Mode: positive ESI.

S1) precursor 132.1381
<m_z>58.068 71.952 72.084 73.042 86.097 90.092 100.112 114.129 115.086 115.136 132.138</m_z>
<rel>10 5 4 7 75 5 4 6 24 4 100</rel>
<annotation>"" "" "" "" "C5H12N+ loss of C2H6O" "C4H12NO+ loss of C3H6" "C6H14N+ loss of CH4O" "" "" "" "C7H18NO+ precursor"</annotation>
Interpretation: Ion formula probably C7H18NO+. The call may need more than this one scan. Estimated probability 0.82. RT = 8 s

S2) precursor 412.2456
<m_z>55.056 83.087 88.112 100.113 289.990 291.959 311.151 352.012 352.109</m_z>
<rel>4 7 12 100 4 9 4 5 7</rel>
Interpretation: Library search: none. Ranked ion formulas (unconfirmed): C18H39NO7P+ (score 0.09, explains 40%); C25H34NO4+ (score 0.08, explains 40%). By mass alone: 100.113 C6H14N+, 88.112 C5H14N+. RT = 9 s

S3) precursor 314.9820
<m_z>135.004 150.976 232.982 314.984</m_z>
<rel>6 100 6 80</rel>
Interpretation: Reads as inorganic or metal-containing ion. Estimated probability 0.80. RT = 23 s

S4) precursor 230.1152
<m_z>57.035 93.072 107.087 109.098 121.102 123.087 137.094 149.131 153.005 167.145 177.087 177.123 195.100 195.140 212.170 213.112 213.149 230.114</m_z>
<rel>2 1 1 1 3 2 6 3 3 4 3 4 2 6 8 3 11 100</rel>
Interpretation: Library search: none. Formula: undetermined. By mass alone: 121.102 C9H13+, 57.035 C3H5O+. RT = 26 s

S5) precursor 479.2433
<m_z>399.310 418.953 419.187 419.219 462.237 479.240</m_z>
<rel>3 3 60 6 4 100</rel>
<annotation>"" "" "C24H28NaO5+ loss of C3H8O" "C25H32NaO4+ loss of C2H4O2" "" "C27H36NaO6+ precursor"</annotation>
Interpretation: Ion formula probably C27H36NaO6+. Estimated probability 0.89. RT = 63 s

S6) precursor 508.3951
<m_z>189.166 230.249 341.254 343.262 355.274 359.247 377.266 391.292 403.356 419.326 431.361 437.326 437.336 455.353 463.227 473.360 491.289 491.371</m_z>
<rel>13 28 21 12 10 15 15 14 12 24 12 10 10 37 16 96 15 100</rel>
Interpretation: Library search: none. Formula: undetermined. Precursor loses NH3 to 491.371, H2O + NH3 to 473.360. RT = 65 s

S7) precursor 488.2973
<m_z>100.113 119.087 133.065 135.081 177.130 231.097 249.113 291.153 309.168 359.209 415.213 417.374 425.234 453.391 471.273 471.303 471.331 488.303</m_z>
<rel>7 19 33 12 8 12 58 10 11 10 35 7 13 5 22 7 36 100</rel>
<annotation>"" "" "C9H9O+" "C9H11O+" "" "" "C14H17O4+" "" "" "C21H29NO4+•" "C24H31O6+ loss of C4H11N" "" "C26H33O5+ loss of C2H9NO" "" "C28H39O6+ loss of NH3" "" "" "C28H42NO6+ precursor"</annotation>
Interpretation: Ion formula probably C28H42NO6+. Estimated probability 0.67. RT = 72 s

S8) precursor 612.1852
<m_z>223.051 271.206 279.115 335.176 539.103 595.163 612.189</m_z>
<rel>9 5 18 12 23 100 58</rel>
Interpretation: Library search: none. Ranked ion formulas (unconfirmed): C22H34N3O17+ (score 0.09, explains 80%). Precursor loses NH3 to 595.163. RT = 73 s

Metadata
Organism: Rattus norvegicus
Sample: method: RP LC-QTOF; material: plasma
Study: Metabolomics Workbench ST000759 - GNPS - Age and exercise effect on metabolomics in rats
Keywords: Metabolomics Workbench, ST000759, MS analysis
